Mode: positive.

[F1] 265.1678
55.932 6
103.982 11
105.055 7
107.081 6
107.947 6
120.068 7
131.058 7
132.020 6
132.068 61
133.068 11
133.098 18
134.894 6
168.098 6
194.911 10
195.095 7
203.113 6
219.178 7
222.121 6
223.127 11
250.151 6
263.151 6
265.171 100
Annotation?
Best ion formula, uncertain: C18H21N2+. tR 4.5 min.

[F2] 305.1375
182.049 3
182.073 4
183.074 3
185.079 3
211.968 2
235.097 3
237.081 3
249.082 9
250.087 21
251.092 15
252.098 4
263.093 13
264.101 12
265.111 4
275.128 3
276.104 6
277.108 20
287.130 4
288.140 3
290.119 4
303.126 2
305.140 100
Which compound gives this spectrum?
Precursor loses H2O to 287.130, C2H4 to 277.108, CH2O to 275.128, C3H6 to 263.093. Ranked ion formulas (unconfirmed): C18H17N4O+ 0.56; C17H22ClN2O+ 0.10. Top candidate: [M+H]+ of C18H16N4O. If C18H17N4O+: main product ions: 287.130 C18H15N4+, 277.108 C16H13N4O+, 275.128 C17H15N4+, 265.111 C15H13N4O+, 263.093 C15H11N4O+, 251.092 C14H11N4O+, 235.097 C14H11N4+. tR 4.6 min.

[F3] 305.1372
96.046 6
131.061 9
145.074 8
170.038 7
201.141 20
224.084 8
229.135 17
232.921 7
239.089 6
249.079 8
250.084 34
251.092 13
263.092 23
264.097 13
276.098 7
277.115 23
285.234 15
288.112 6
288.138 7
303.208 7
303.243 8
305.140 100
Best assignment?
Precursor loses NH3 to 288.112, C3H6 to 263.092. Small ions: 96.046 C5H6NO+. tR 4.6 min.

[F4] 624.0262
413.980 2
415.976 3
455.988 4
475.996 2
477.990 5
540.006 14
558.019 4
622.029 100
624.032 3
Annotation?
Reads as inorganic or metal-containing ion. This scan alone may not settle the call. tR 4.7 min.

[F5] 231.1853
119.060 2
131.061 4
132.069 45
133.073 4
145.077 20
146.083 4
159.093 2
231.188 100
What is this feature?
Tentatively 2-octyl-1H-benzimidazole, CCCCCCCCc1nc2ccccc2[nH]1 (C15H22N2, [M+H]+). Class: Benzimidazoles. tR 4.7 min.
Fragment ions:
  119.060 = C7H7N2+
  131.061 = C8H7N2+
  145.077 = C9H9N2+ (C6H14 lost)
  159.093 = C10H11N2+ (C5H12 lost)
  231.188 = C15H23N2+ precursor
Candidates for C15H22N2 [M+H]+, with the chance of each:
  2-octyl-1H-benzimidazole, CCCCCCCCc1nc2ccccc2[nH]1: 0.68
  other: 0.32

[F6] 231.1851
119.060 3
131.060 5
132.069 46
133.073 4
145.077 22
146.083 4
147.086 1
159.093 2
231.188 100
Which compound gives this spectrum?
Tentatively 2-octyl-1H-benzimidazole, CCCCCCCCc1nc2ccccc2[nH]1 (C15H22N2, [M+H]+). Class: Benzimidazoles. tR 4.7 min.
Fragment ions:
  119.060 = C7H7N2+
  131.060 = C8H7N2+
  145.077 = C9H9N2+ (C6H14 lost)
  159.093 = C10H11N2+ (C5H12 lost)
  231.188 = C15H23N2+ precursor
Candidates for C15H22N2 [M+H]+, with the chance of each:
  2-octyl-1H-benzimidazole, CCCCCCCCc1nc2ccccc2[nH]1: 0.68
  other: 0.32

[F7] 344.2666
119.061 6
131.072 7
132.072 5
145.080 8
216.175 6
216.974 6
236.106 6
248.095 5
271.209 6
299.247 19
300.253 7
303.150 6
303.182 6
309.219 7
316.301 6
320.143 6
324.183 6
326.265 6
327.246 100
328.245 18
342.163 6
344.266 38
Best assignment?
Precursor loses CH3NO to 299.247. Ranked ion formulas (unconfirmed): C21H34N3O+ 0.15. tR 4.7 min.

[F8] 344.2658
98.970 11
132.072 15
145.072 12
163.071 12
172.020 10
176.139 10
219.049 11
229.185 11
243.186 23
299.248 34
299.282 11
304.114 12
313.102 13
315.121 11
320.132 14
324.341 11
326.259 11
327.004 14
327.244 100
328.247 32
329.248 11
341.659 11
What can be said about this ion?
Precursor loses H2O to 326.259, CH3NO to 299.248. Ranked ion formulas (unconfirmed): C21H34N3O+ 0.21. tR 4.7 min.

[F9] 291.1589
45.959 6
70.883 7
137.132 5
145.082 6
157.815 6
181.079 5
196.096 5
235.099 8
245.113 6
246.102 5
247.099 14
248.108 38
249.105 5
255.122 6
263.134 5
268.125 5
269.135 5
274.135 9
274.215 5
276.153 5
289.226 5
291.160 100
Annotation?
Precursor loses NH3 to 274.135, C2H7N to 246.102, C4H8 to 235.099. Ranked ion formulas (unconfirmed): C18H19N4+ 0.79; C17H24ClN2+ 0.14. Top candidate: [M+H]+ of C18H18N4. If C18H19N4+: assigned ions: 274.135 C18H16N3+, 247.099 C15H11N4+, 246.102 C16H12N3+, 235.099 C14H11N4+. tR 4.8 min.

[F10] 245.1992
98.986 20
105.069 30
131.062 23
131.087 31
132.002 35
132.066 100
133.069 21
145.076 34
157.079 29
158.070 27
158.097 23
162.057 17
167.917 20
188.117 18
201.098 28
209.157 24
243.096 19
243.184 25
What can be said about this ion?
Best ion formula, uncertain: C16H25N2+. This scan alone may not settle the call. tR 4.8 min.

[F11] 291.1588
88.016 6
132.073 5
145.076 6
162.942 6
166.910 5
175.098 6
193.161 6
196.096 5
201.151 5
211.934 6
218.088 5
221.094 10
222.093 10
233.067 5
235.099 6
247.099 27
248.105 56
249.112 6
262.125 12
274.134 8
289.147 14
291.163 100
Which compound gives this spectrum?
Best ion formula, uncertain: C18H19N4+. tR 4.9 min.
Fragment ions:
  145.076 = C9H9N2+
  175.098 = C9H11N4+
  235.099 = C14H11N4+ (C4H8 lost)
  247.099 = C15H11N4+ (C3H8 lost)
  249.112 = C15H13N4+ (C3H6 lost)
  274.134 = C18H16N3+ (NH3 lost)
  291.163 = C18H19N4+ precursor

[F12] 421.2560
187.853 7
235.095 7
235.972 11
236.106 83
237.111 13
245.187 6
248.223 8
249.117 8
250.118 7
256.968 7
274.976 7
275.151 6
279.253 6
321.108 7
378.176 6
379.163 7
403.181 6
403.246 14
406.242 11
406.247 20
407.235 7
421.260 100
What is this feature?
Precursor loses H2O to 403.246. tR 4.9 min.

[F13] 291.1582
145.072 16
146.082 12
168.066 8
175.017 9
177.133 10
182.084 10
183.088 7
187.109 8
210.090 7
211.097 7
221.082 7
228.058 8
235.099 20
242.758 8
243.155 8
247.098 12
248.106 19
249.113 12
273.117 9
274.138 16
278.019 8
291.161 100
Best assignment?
Possibly a dimer of the ion at 146.082. Precursor loses C3H6 to 249.113, CH4S to 243.155, C4H8 to 235.099. tR 5.0 min.

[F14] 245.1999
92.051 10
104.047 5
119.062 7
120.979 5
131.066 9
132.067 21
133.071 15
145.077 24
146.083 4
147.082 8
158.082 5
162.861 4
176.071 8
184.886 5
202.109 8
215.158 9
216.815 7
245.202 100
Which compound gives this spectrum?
C16H25N2+; most likely C16H24N2 as [M+H]+. No structure assigned. tR 5.0 min.

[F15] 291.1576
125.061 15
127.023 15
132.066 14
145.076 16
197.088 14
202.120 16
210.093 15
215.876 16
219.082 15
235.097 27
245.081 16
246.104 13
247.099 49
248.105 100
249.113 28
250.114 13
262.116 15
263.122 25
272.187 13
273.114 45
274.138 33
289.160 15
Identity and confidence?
Precursor loses C3H6 to 249.113, C4H8 to 235.097. tR 5.0 min.

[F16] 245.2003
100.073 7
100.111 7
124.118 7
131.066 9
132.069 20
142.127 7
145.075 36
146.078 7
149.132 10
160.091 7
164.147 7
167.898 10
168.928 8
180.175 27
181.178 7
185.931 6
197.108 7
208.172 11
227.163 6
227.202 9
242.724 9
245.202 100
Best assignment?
Best ion formula, uncertain: C16H25N2+. This scan alone may not settle the call. tR 5.0 min.

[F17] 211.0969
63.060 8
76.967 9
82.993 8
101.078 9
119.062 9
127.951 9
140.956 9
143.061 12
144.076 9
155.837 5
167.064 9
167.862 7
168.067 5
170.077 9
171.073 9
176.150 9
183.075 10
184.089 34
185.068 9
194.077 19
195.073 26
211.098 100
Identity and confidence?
Best ion formula, uncertain: C12H11N4+. This scan alone may not settle the call. tR 5.0 min.

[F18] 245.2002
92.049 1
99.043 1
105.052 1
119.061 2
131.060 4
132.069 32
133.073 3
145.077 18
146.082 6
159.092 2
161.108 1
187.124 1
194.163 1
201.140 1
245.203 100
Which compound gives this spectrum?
Tentatively 2-nonyl-1H-benzimidazole, CCCCCCCCCc1nc2ccccc2[nH]1 (C16H24N2, [M+H]+). Class: Benzimidazoles. tR 5.1 min.
Fragment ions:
  119.061 = C7H7N2+
  131.060 = C8H7N2+
  145.077 = C9H9N2+
  159.092 = C10H11N2+ (C6H14 lost)
  201.140 = C13H17N2+ (C3H8 lost)
  245.203 = C16H25N2+ precursor
Candidates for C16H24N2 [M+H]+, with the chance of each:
  2-nonyl-1H-benzimidazole, CCCCCCCCCc1nc2ccccc2[nH]1: 0.68
  other: 0.32

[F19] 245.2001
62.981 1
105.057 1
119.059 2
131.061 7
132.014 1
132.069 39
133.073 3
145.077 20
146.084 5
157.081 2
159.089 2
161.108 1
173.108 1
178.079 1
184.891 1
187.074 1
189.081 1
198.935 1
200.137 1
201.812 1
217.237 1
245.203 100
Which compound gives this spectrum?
Tentatively 2-nonyl-1H-benzimidazole, CCCCCCCCCc1nc2ccccc2[nH]1 (C16H24N2, [M+H]+). Class: Benzimidazoles. tR 5.1 min.
Fragment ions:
  119.059 = C7H7N2+
  131.061 = C8H7N2+
  145.077 = C9H9N2+
  245.203 = C16H25N2+ precursor
Candidates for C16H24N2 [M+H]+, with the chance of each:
  2-nonyl-1H-benzimidazole, CCCCCCCCCc1nc2ccccc2[nH]1: 0.67
  other: 0.33

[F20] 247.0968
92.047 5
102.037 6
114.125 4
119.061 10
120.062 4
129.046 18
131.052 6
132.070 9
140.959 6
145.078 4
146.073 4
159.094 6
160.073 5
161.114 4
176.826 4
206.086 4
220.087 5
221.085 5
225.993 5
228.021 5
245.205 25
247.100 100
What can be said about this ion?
Best ion formula, uncertain: C15H11N4+. This scan alone may not settle the call. tR 5.1 min.

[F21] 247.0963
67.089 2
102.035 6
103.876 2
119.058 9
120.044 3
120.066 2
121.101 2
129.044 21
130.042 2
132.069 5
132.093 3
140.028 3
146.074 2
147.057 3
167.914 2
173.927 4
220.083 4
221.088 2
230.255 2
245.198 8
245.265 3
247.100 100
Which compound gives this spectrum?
Best ion formula, uncertain: C15H11N4+. This scan alone may not settle the call. tR 5.2 min.

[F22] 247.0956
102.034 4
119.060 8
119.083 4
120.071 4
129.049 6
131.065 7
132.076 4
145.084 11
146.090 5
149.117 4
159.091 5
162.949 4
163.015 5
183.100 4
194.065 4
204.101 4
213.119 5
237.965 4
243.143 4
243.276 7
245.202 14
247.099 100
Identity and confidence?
Best ion formula, uncertain: C15H11N4+. This scan alone may not settle the call. tR 5.2 min.

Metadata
Instrument: impact
Preparation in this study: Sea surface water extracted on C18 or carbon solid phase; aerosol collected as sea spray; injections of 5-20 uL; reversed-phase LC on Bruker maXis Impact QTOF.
Material: sea surface water
Method: injection 20 uL
Extract: carbon solid-phase filter
Title: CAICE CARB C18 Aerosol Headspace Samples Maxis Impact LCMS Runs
Keywords: CAICE
Accession: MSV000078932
